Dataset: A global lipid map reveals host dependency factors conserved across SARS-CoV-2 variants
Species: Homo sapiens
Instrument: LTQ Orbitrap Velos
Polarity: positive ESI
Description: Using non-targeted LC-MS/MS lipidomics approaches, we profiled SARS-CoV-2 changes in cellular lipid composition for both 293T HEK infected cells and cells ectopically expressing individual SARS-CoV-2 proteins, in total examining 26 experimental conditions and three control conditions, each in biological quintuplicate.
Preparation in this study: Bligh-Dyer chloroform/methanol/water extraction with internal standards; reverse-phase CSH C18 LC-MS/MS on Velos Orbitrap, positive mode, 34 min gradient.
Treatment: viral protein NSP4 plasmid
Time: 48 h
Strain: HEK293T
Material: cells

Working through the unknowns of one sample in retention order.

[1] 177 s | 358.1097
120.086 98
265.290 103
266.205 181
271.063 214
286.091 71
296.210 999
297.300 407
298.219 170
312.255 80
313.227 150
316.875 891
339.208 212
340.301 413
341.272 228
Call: Tentative composition C16H22Cl2N3O2+. A better scan would help confirm this. Some main peaks are unassigned, so the spectrum may be mixed.

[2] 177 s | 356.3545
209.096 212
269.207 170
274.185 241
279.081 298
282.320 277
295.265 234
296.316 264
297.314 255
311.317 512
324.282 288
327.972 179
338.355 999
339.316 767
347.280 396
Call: Tentative composition C22H46NO2+. Some main peaks are unassigned, so the spectrum may be mixed.

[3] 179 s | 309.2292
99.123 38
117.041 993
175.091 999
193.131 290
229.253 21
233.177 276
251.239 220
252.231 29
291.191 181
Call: Tentative composition C15H33O6+. A better scan would help confirm this. Some main peaks are unassigned, so the spectrum may be mixed.
